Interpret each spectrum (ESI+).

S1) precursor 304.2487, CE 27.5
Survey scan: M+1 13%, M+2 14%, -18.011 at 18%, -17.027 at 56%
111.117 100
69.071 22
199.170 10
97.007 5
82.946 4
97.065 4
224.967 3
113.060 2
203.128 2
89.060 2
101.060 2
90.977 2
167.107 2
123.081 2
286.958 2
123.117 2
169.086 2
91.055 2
Likely 2,2,4-Trimethyl-1,3-pentadienol diisobutyrate, CC(C)C(=O)OCC(C)(C)C(OC(=O)C(C)C)C(C)C (C16H30O4, [M+NH4]+). Confidence 0.87. Observed at 18.8 min.
Candidates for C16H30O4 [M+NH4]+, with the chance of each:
2,2,4-Trimethyl-1,3-pentadienol diisobutyrate, CC(C)C(=O)OCC(C)(C)C(OC(=O)C(C)C)C(C)C 0.87
(3-butanoyloxy-2,2,4-trimethylpentyl) butanoate, CCCC(=O)OCC(C)(C)C(OC(=O)CCC)C(C)C 0.04
something else 0.09

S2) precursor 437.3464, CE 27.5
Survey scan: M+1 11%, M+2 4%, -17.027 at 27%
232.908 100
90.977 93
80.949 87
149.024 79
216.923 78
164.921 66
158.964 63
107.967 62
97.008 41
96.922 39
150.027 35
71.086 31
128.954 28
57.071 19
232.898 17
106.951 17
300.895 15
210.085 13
Ion formula C26H46NO4+; adduct and structure open. What was isolated is the M+1 isotope of that ion. Observed at 18.8 min.

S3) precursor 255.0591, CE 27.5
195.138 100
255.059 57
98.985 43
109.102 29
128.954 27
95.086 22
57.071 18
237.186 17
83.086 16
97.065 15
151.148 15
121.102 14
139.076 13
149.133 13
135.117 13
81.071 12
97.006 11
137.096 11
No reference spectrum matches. No formula scored well. The spectrum may be mixed. Observed at 18.8 min.

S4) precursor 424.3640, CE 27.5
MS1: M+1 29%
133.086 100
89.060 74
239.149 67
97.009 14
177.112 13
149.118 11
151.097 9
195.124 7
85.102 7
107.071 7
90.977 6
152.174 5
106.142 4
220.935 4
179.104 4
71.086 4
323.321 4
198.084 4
Likely Laureth-5, CCCCCCCCCCCCOCCOCCOCCOCCOCCO or a close isomer (C22H46O6, [M+NH4]+). Class: Organooxygen compounds. Confidence 0.76. Observed at 18.8 min.
Candidates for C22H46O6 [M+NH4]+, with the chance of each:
Laureth-5, CCCCCCCCCCCCOCCOCCOCCOCCOCCO 0.48
CCCCCCCCCCC(C)OCCOCCOCCOCCOCCO 0.17
CCCCCCCCCC(CC)OCCOCCOCCOCCOCCO 0.09
CCCCCCCC(CCCC)OCCOCCOCCOCCOCCO 0.04
something else 0.22

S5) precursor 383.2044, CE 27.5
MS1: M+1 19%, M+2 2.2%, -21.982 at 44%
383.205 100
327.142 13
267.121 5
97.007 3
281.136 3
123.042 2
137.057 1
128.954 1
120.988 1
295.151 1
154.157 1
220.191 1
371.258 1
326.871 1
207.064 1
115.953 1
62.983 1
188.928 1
Likely Tributyl citrate, CCCCOC(=O)CC(O)(CC(=O)OCCCC)C(=O)OCCCC (C18H32O7, [M+Na]+). Class: Carboxylic acids and derivatives. Confidence 0.82. Observed at 18.8 min.
Candidates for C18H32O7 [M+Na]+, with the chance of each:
Tributyl citrate, CCCCOC(=O)CC(O)(CC(=O)OCCCC)C(=O)OCCCC 0.82
tris(2-methylpropyl) 2-hydroxypropane-1,2,3-tricarboxylate, CC(C)COC(=O)CC(O)(CC(=O)OCC(C)C)C(=O)OCC(C)C 0.05
something else 0.13

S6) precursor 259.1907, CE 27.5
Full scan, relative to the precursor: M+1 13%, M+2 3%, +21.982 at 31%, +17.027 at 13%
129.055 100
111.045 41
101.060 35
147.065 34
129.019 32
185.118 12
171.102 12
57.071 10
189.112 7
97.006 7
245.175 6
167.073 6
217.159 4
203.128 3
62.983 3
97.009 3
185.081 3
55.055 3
Likely formula C14H26O4 ([M+H]+, ion C14H27O4+). Class: Fatty Acyls. Confidence 1.00. Observed at 18.8 min.
Candidates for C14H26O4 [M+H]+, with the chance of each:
Diisobutyl adipate, CC(C)COC(=O)CCCCC(=O)OCC(C)C 0.30
dibutyladipate, CCCCOC(=O)CCCCC(=O)OCCCC 0.21
something else 0.49

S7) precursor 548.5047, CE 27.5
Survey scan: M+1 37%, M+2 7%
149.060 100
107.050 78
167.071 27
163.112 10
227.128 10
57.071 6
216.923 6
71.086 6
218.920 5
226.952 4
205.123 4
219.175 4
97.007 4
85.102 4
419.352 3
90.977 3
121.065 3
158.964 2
Likely Irganox 1076, CCCCCCCCCCCCCCCCCCOC(=O)CCc1cc(C(C)(C)C)c(O)c(C(C)(C)C)c1 or a close isomer (C35H62O3, [M+NH4]+). Confidence 0.83. Observed at 18.8 min.
Candidates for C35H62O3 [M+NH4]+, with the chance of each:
Irganox 1076, CCCCCCCCCCCCCCCCCCOC(=O)CCc1cc(C(C)(C)C)c(O)c(C(C)(C)C)c1 0.83
something else 0.17

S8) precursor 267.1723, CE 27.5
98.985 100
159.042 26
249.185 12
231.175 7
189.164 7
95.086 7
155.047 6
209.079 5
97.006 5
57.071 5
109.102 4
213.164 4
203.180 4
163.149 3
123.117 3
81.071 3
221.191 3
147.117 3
[M+H]+ of C12H27O4P; best candidate, uncertain: Tributyl phosphate, CCCCOP(=O)(OCCCC)OCCCC. A better scan would help confirm this. Confidence 0.55. The spectrum may be mixed. Observed at 18.9 min.
Candidates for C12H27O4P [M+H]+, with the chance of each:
Tributyl phosphate, CCCCOP(=O)(OCCCC)OCCCC 0.55
Triisobutyl phosphate, CC(C)COP(=O)(OCC(C)C)OCC(C)C 0.05
something else 0.40

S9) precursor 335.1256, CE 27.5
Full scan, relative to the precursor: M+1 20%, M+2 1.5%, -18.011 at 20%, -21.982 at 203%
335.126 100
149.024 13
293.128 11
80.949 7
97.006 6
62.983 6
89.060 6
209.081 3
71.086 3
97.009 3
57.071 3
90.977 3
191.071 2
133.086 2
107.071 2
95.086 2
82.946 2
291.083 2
Ion formula C19H20NaO4+; adduct and structure open. Another ion of the same compound would help confirm this. Observed at 18.9 min.

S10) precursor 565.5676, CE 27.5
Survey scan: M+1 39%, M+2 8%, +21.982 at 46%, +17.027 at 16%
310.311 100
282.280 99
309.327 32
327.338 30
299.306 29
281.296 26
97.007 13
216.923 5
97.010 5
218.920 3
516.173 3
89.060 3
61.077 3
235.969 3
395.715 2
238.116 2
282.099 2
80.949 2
Likely N-[2-(hexadecanoylamino)ethyl]octadecanamide, CCCCCCCCCCCCCCCCCC(=O)NCCNC(=O)CCCCCCCCCCCCCCC or a close isomer (C36H72N2O2, [M+H]+). Confidence 0.73. Observed at 18.9 min.
Candidates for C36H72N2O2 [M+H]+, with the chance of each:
N-[2-(hexadecanoylamino)ethyl]octadecanamide, CCCCCCCCCCCCCCCCCC(=O)NCCNC(=O)CCCCCCCCCCCCCCC 0.73
something else 0.27

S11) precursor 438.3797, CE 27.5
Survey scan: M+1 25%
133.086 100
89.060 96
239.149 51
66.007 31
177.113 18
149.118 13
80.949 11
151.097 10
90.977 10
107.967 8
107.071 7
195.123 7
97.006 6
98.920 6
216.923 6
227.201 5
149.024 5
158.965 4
Likely formula C23H48O6 ([M+NH4]+, ion C23H52NO6+). Class: Organooxygen compounds. Confidence 0.85. Observed at 18.9 min.
Candidates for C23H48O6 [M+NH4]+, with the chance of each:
2-[2-[2-[2-(2-tridecoxyethoxy)ethoxy]ethoxy]ethoxy]ethanol, CCCCCCCCCCCCCOCCOCCOCCOCCOCCO 0.20
CCCCCCCCCCCC(C)OCCOCCOCCOCCOCCO (in silico) 0.08
something else 0.72

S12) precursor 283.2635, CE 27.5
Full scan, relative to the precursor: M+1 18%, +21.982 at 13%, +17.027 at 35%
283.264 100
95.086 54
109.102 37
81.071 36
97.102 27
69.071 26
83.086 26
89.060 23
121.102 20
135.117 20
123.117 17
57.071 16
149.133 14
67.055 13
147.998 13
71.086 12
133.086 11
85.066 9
Likely formula C18H34O2 ([M+H]+, ion C18H35O2+). Confidence 0.80. Observed at 18.9 min.

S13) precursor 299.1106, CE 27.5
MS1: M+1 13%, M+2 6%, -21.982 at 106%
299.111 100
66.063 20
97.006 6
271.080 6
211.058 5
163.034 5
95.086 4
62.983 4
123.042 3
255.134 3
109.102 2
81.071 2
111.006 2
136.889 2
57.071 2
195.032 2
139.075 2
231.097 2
Ion formula C12H20NaO7+; adduct and structure open. Observed at 19.0 min.

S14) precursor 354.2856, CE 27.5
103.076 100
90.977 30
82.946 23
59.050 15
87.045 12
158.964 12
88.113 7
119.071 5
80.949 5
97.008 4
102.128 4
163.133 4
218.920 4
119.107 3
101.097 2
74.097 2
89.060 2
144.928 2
[M+NH4]+ of C17H36O6; best candidate, uncertain: CCCCOCCOCCOCOCCOCCOCCCC. Confidence 0.61. Observed at 19.0 min.
Candidates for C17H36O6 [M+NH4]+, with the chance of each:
CCCCOCCOCCOCOCCOCCOCCCC 0.61
something else 0.39

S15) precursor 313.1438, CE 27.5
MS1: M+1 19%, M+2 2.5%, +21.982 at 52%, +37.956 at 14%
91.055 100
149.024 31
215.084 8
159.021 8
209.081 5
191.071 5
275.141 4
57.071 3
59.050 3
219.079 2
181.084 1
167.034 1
Likely Benzyl butyl phthalate, CCCCOC(=O)c1ccccc1C(=O)OCc1ccccc1 or a close isomer (C19H20O4, [M+H]+). Confidence 0.83. Observed at 19.0 min.
Candidates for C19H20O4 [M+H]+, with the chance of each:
Benzyl butyl phthalate, CCCCOC(=O)c1ccccc1C(=O)OCc1ccccc1 0.83
something else 0.17

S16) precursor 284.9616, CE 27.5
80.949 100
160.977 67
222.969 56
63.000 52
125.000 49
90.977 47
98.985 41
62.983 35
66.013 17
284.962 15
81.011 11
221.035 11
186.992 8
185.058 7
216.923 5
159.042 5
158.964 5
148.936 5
Best structure, with high confidence: Tris(2-chloroethyl) phosphate, O=P(OCCCl)(OCCCl)OCCCl (C6H12Cl3O4P, [M+H]+). The spectrum may be mixed. Observed at 19.0 min.

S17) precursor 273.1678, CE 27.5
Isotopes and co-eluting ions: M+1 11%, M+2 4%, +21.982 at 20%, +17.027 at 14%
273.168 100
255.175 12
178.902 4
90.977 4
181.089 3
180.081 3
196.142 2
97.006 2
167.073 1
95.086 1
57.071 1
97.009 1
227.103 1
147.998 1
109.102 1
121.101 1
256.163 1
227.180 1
Ion formula C12H26NaO5+; adduct and structure open. Another ion of the same compound would help confirm this. Observed at 19.0 min.

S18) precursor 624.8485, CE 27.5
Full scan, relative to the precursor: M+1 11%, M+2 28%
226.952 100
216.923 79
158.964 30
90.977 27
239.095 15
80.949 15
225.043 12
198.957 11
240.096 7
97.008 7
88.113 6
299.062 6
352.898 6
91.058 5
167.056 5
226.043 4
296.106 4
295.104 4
Likely inorganic or metal-containing ion. Confidence 0.80. Observed at 19.0 min.

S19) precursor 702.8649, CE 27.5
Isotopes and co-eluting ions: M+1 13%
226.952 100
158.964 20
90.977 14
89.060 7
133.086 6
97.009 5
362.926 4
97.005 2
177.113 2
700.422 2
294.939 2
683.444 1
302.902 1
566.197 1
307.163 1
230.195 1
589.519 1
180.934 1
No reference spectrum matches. No formula scored well. Low-mass fragments fit 133.086 C6H13O3+, 89.060 C4H9O2+. Observed at 19.0 min.

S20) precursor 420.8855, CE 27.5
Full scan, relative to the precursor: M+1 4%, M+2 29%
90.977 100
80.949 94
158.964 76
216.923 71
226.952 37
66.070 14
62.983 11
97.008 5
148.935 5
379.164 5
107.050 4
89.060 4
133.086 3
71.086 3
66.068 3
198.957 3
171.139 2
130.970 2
Likely inorganic or metal-containing ion. Confidence 0.80. Observed at 19.0 min.

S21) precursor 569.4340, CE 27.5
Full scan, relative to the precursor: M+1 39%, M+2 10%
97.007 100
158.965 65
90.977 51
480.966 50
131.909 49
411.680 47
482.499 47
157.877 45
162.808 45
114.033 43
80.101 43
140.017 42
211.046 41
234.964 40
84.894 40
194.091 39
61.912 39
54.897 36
Ion formula C35H62KO3+; adduct and structure open. Another ion of the same compound would help confirm this. Some main peaks are unassigned, so the spectrum may be mixed. Observed at 19.0 min.

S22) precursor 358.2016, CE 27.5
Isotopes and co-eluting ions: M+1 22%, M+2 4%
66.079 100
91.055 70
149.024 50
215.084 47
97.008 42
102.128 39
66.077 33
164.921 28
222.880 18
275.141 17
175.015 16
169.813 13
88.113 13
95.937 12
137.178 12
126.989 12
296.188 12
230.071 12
Best ion formula, uncertain: C21H28NO4+. A better scan would help confirm this. Some main peaks are unassigned, so the spectrum may be mixed. Observed at 19.0 min.

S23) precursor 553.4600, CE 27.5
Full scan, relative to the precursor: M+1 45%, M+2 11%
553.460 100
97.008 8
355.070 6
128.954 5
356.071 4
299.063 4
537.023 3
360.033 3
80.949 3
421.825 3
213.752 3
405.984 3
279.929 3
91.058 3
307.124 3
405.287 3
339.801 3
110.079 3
Ion formula C35H62NaO3+; adduct and structure open. Another ion of the same compound would help confirm this. Observed at 19.0 min.

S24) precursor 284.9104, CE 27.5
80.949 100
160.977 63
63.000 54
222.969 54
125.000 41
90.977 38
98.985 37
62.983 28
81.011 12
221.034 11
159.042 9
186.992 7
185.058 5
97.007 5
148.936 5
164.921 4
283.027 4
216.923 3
Likely inorganic or metal-containing ion. A better scan would help confirm this. Confidence 0.78. The spectrum may be mixed. Observed at 19.1 min.

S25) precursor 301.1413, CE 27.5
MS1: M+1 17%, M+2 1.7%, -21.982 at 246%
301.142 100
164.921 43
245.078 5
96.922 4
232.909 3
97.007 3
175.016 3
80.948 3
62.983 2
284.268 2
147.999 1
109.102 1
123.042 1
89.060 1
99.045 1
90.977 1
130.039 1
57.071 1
Best ion formula, uncertain: C16H22NaO4+. A better scan would help confirm this. Observed at 19.1 min.

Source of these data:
Organism or sample type: Homo sapiens
Acquired on: Thermo Q Exactive Orbitrap
Method: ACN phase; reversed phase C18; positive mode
Time: day 0
Treatment: adipogenic differentiation cocktail
Strain: TERT-hWA
Material: Adipocyte spheroids
Extract: ACN phase
Title: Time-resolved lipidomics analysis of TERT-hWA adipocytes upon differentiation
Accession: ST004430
